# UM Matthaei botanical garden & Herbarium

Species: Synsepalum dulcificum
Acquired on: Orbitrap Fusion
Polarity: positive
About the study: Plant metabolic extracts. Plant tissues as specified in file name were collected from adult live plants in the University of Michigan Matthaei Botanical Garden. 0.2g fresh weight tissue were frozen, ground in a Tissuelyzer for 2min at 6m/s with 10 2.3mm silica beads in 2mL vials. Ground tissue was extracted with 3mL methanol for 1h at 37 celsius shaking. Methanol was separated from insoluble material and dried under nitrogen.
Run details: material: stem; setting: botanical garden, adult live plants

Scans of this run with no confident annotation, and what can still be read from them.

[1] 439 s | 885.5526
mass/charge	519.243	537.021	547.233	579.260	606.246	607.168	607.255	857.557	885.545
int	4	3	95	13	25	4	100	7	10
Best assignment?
[M+H]+ of C55H72N4O6; a weak lead is Pheophytin-b, C=Cc1c(C)c2cc3nc(c4c5[nH]c(cc6nc(cc1[nH]2)C(C=O)=C6CC)c(C)c5C(=O)C4C(=O)OC)C(CCC(=O)OCC=C(C)CCCC(C)CCCC(C)CCCC(C)C)C3C or something close to it.
Structure candidates for C55H72N4O6 [M+H]+, most likely first: Pheophytin-b, C=Cc1c(C)c2cc3nc(c4c5[nH]c(cc6nc(cc1[nH]2)C(C=O)=C6CC)c(C)c5C(=O)C4C(=O)OC)C(CCC(=O)OCC=C(C)CCCC(C)CCCC(C)CCCC(C)C)C3C (0.67); something else (0.33)
Assigned peaks: m/z 547.233 C33H31N4O4+; m/z 579.260 C34H35N4O5+; m/z 606.246 C35H34N4O6+•; m/z 607.255 C35H35N4O6+; m/z 857.557 C54H73N4O5+; m/z 885.545 C55H73N4O6+ (precursor)

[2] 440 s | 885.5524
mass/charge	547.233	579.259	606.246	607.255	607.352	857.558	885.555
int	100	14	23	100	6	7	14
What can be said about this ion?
[M+H]+ of C55H72N4O6; a weak lead is Pheophytin-b, C=Cc1c(C)c2cc3nc(c4c5[nH]c(cc6nc(cc1[nH]2)C(C=O)=C6CC)c(C)c5C(=O)C4C(=O)OC)C(CCC(=O)OCC=C(C)CCCC(C)CCCC(C)CCCC(C)C)C3C or something close to it. Class: Tetrapyrroles and derivatives.
Structure candidates for C55H72N4O6 [M+H]+, most likely first: Pheophytin-b, C=Cc1c(C)c2cc3nc(c4c5[nH]c(cc6nc(cc1[nH]2)C(C=O)=C6CC)c(C)c5C(=O)C4C(=O)OC)C(CCC(=O)OCC=C(C)CCCC(C)CCCC(C)CCCC(C)C)C3C (0.67); something else (0.33)
Assigned peaks: m/z 547.233 C33H31N4O4+; m/z 579.259 C34H35N4O5+; m/z 606.246 C35H34N4O6+•; m/z 607.255 C35H35N4O6+; m/z 857.558 C54H73N4O5+; m/z 885.555 C55H73N4O6+ (precursor)

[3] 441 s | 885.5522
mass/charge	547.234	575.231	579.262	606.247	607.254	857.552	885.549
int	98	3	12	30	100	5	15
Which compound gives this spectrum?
[M+H]+ of C55H72N4O6; a weak lead is Pheophytin-b, C=Cc1c(C)c2cc3nc(c4c5[nH]c(cc6nc(cc1[nH]2)C(C=O)=C6CC)c(C)c5C(=O)C4C(=O)OC)C(CCC(=O)OCC=C(C)CCCC(C)CCCC(C)CCCC(C)C)C3C or something close to it. Class: Tetrapyrroles and derivatives.
Structure candidates for C55H72N4O6 [M+H]+, most likely first: Pheophytin-b, C=Cc1c(C)c2cc3nc(c4c5[nH]c(cc6nc(cc1[nH]2)C(C=O)=C6CC)c(C)c5C(=O)C4C(=O)OC)C(CCC(=O)OCC=C(C)CCCC(C)CCCC(C)CCCC(C)C)C3C (0.67); something else (0.33)
Assigned peaks: m/z 547.234 C33H31N4O4+; m/z 579.262 C34H35N4O5+; m/z 606.247 C35H34N4O6+•; m/z 607.254 C35H35N4O6+; m/z 885.549 C55H73N4O6+ (precursor)

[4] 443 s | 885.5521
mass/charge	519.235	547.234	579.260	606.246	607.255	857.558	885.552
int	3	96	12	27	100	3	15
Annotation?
[M+H]+ of C55H72N4O6; a weak lead is Pheophytin-b, C=Cc1c(C)c2cc3nc(c4c5[nH]c(cc6nc(cc1[nH]2)C(C=O)=C6CC)c(C)c5C(=O)C4C(=O)OC)C(CCC(=O)OCC=C(C)CCCC(C)CCCC(C)CCCC(C)C)C3C or something close to it.
Structure candidates for C55H72N4O6 [M+H]+, most likely first: Pheophytin-b, C=Cc1c(C)c2cc3nc(c4c5[nH]c(cc6nc(cc1[nH]2)C(C=O)=C6CC)c(C)c5C(=O)C4C(=O)OC)C(CCC(=O)OCC=C(C)CCCC(C)CCCC(C)CCCC(C)C)C3C (0.67); something else (0.33)
Assigned peaks: m/z 547.234 C33H31N4O4+; m/z 579.260 C34H35N4O5+; m/z 606.246 C35H34N4O6+•; m/z 607.255 C35H35N4O6+; m/z 885.552 C55H73N4O6+ (precursor)

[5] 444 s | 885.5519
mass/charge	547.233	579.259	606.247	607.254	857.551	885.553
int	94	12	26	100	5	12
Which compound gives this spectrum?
[M+H]+ of C55H72N4O6; a weak lead is Pheophytin-b, C=Cc1c(C)c2cc3nc(c4c5[nH]c(cc6nc(cc1[nH]2)C(C=O)=C6CC)c(C)c5C(=O)C4C(=O)OC)C(CCC(=O)OCC=C(C)CCCC(C)CCCC(C)CCCC(C)C)C3C or something close to it. Class: Tetrapyrroles and derivatives.
Structure candidates for C55H72N4O6 [M+H]+, most likely first: Pheophytin-b, C=Cc1c(C)c2cc3nc(c4c5[nH]c(cc6nc(cc1[nH]2)C(C=O)=C6CC)c(C)c5C(=O)C4C(=O)OC)C(CCC(=O)OCC=C(C)CCCC(C)CCCC(C)CCCC(C)C)C3C (0.67); something else (0.33)
Assigned peaks: m/z 547.233 C33H31N4O4+; m/z 579.259 C34H35N4O5+; m/z 606.247 C35H34N4O6+•; m/z 607.254 C35H35N4O6+; m/z 885.553 C55H73N4O6+ (precursor)

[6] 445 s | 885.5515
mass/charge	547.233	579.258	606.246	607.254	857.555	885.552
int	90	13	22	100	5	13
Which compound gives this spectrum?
[M+H]+ of C55H72N4O6; a weak lead is Pheophytin-b, C=Cc1c(C)c2cc3nc(c4c5[nH]c(cc6nc(cc1[nH]2)C(C=O)=C6CC)c(C)c5C(=O)C4C(=O)OC)C(CCC(=O)OCC=C(C)CCCC(C)CCCC(C)CCCC(C)C)C3C or something close to it. Class: Tetrapyrroles and derivatives.
Structure candidates for C55H72N4O6 [M+H]+, most likely first: Pheophytin-b, C=Cc1c(C)c2cc3nc(c4c5[nH]c(cc6nc(cc1[nH]2)C(C=O)=C6CC)c(C)c5C(=O)C4C(=O)OC)C(CCC(=O)OCC=C(C)CCCC(C)CCCC(C)CCCC(C)C)C3C (0.67); something else (0.33)
Assigned peaks: m/z 547.233 C33H31N4O4+; m/z 579.258 C34H35N4O5+; m/z 606.246 C35H34N4O6+•; m/z 607.254 C35H35N4O6+; m/z 857.555 C54H73N4O5+; m/z 885.552 C55H73N4O6+ (precursor)

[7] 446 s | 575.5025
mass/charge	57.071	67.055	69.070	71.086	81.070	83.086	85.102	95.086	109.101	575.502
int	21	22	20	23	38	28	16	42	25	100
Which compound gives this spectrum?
Ion C37H67O4+, likely [M+H-H2O]+ of C37H68O5; structure open.
Assigned peaks: m/z 57.071 C4H9+; m/z 67.055 C5H7+; m/z 69.070 C5H9+; m/z 71.086 C5H11+; m/z 81.070 C6H9+; m/z 83.086 C6H11+; m/z 85.102 C6H13+; m/z 95.086 C7H11+; m/z 109.101 C8H13+; m/z 575.502 C37H67O4+ (precursor)

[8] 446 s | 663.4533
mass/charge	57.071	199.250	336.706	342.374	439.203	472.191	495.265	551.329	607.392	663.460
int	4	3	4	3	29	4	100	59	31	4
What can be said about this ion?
Likely Tris(2,4-di-tert-butylphenyl)phosphate, CC(C)(C)c1ccc(OP(=O)(Oc2ccc(C(C)(C)C)cc2C(C)(C)C)Oc2ccc(C(C)(C)C)cc2C(C)(C)C)c(C(C)(C)C)c1 (C42H63O4P, [M+H]+). Class: Organic phosphoric acids and derivatives.
Structure candidates for C42H63O4P [M+H]+, most likely first: Tris(2,4-di-tert-butylphenyl)phosphate, CC(C)(C)c1ccc(OP(=O)(Oc2ccc(C(C)(C)C)cc2C(C)(C)C)Oc2ccc(C(C)(C)C)cc2C(C)(C)C)c(C(C)(C)C)c1 (0.79); tris(3,5-ditert-butylphenyl) phosphate, CC(C)(C)c1cc(OP(=O)(Oc2cc(C(C)(C)C)cc(C(C)(C)C)c2)Oc2cc(C(C)(C)C)cc(C(C)(C)C)c2)cc(C(C)(C)C)c1 (0.04); something else (0.17)
Assigned peaks: m/z 439.203 C26H32O4P+; m/z 495.265 C30H40O4P+; m/z 551.329 C34H48O4P+; m/z 607.392 C38H56O4P+; m/z 663.460 C42H64O4P+ (precursor)

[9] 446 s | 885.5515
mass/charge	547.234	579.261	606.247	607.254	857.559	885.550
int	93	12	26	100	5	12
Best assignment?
[M+H]+ of C55H72N4O6; a weak lead is Pheophytin-b, C=Cc1c(C)c2cc3nc(c4c5[nH]c(cc6nc(cc1[nH]2)C(C=O)=C6CC)c(C)c5C(=O)C4C(=O)OC)C(CCC(=O)OCC=C(C)CCCC(C)CCCC(C)CCCC(C)C)C3C or something close to it. Class: Tetrapyrroles and derivatives.
Structure candidates for C55H72N4O6 [M+H]+, most likely first: Pheophytin-b, C=Cc1c(C)c2cc3nc(c4c5[nH]c(cc6nc(cc1[nH]2)C(C=O)=C6CC)c(C)c5C(=O)C4C(=O)OC)C(CCC(=O)OCC=C(C)CCCC(C)CCCC(C)CCCC(C)C)C3C (0.67); something else (0.33)
Assigned peaks: m/z 547.234 C33H31N4O4+; m/z 579.261 C34H35N4O5+; m/z 606.247 C35H34N4O6+•; m/z 607.254 C35H35N4O6+; m/z 857.559 C54H73N4O5+; m/z 885.550 C55H73N4O6+ (precursor)

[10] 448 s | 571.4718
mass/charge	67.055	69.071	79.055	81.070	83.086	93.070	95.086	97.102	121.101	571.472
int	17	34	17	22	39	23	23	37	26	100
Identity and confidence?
Best ion formula, uncertain: C37H63O4+.
Assigned peaks: m/z 67.055 C5H7+; m/z 69.071 C5H9+; m/z 79.055 C6H7+; m/z 81.070 C6H9+; m/z 83.086 C6H11+; m/z 93.070 C7H9+; m/z 95.086 C7H11+; m/z 97.102 C7H13+; m/z 121.101 C9H13+; m/z 571.472 C37H63O4+ (precursor)

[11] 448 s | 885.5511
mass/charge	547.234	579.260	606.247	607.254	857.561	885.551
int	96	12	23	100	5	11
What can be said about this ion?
[M+H]+ of C55H72N4O6; a weak lead is Pheophytin-b, C=Cc1c(C)c2cc3nc(c4c5[nH]c(cc6nc(cc1[nH]2)C(C=O)=C6CC)c(C)c5C(=O)C4C(=O)OC)C(CCC(=O)OCC=C(C)CCCC(C)CCCC(C)CCCC(C)C)C3C or something close to it. Class: Tetrapyrroles and derivatives.
Structure candidates for C55H72N4O6 [M+H]+, most likely first: Pheophytin-b, C=Cc1c(C)c2cc3nc(c4c5[nH]c(cc6nc(cc1[nH]2)C(C=O)=C6CC)c(C)c5C(=O)C4C(=O)OC)C(CCC(=O)OCC=C(C)CCCC(C)CCCC(C)CCCC(C)C)C3C (0.67); something else (0.33)
Assigned peaks: m/z 547.234 C33H31N4O4+; m/z 579.260 C34H35N4O5+; m/z 606.247 C35H34N4O6+•; m/z 607.254 C35H35N4O6+; m/z 857.561 C54H73N4O5+; m/z 885.551 C55H73N4O6+ (precursor)

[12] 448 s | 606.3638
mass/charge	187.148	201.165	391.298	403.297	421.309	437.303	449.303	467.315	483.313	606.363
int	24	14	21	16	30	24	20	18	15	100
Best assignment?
Best ion formula, uncertain: C33H52NO9+. Another ion of the same compound would help confirm this.
Assigned peaks: m/z 391.298 C28H39O+; m/z 421.309 C29H41O2+; m/z 437.303 C29H41O3+; m/z 467.315 C30H43O4+; m/z 483.313 C30H43O5+; m/z 606.363 C33H52NO9+ (precursor)

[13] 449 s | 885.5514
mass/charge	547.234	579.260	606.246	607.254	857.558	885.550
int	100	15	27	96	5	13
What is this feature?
[M+H]+ of C55H72N4O6; a weak lead is Pheophytin-b, C=Cc1c(C)c2cc3nc(c4c5[nH]c(cc6nc(cc1[nH]2)C(C=O)=C6CC)c(C)c5C(=O)C4C(=O)OC)C(CCC(=O)OCC=C(C)CCCC(C)CCCC(C)CCCC(C)C)C3C or something close to it. Class: Tetrapyrroles and derivatives.
Structure candidates for C55H72N4O6 [M+H]+, most likely first: Pheophytin-b, C=Cc1c(C)c2cc3nc(c4c5[nH]c(cc6nc(cc1[nH]2)C(C=O)=C6CC)c(C)c5C(=O)C4C(=O)OC)C(CCC(=O)OCC=C(C)CCCC(C)CCCC(C)CCCC(C)C)C3C (0.67); something else (0.33)
Assigned peaks: m/z 547.234 C33H31N4O4+; m/z 579.260 C34H35N4O5+; m/z 606.246 C35H34N4O6+•; m/z 607.254 C35H35N4O6+; m/z 857.558 C54H73N4O5+; m/z 885.550 C55H73N4O6+ (precursor)

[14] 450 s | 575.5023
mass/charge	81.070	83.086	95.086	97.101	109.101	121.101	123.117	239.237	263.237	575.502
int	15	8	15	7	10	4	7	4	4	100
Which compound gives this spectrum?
Tentative formulas, best first: C37H67O4+ (score 0.88, explains 100%). Assuming C37H67O4+: peaks explained: 263.237 C18H31O+, 239.237 C16H31O+, 123.117 C9H15+, 121.101 C9H13+, 109.101 C8H13+, 97.101 C7H13+, 95.086 C7H11+, 83.086 C6H11+, 81.070 C6H9+. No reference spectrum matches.

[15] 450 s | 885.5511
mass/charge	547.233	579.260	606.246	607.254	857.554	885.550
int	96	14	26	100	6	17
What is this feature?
[M+H]+ of C55H72N4O6; a weak lead is Pheophytin-b, C=Cc1c(C)c2cc3nc(c4c5[nH]c(cc6nc(cc1[nH]2)C(C=O)=C6CC)c(C)c5C(=O)C4C(=O)OC)C(CCC(=O)OCC=C(C)CCCC(C)CCCC(C)CCCC(C)C)C3C or something close to it. Class: Tetrapyrroles and derivatives.
Structure candidates for C55H72N4O6 [M+H]+, most likely first: Pheophytin-b, C=Cc1c(C)c2cc3nc(c4c5[nH]c(cc6nc(cc1[nH]2)C(C=O)=C6CC)c(C)c5C(=O)C4C(=O)OC)C(CCC(=O)OCC=C(C)CCCC(C)CCCC(C)CCCC(C)C)C3C (0.67); something else (0.33)
Assigned peaks: m/z 547.233 C33H31N4O4+; m/z 579.260 C34H35N4O5+; m/z 606.246 C35H34N4O6+•; m/z 607.254 C35H35N4O6+; m/z 885.550 C55H73N4O6+ (precursor)
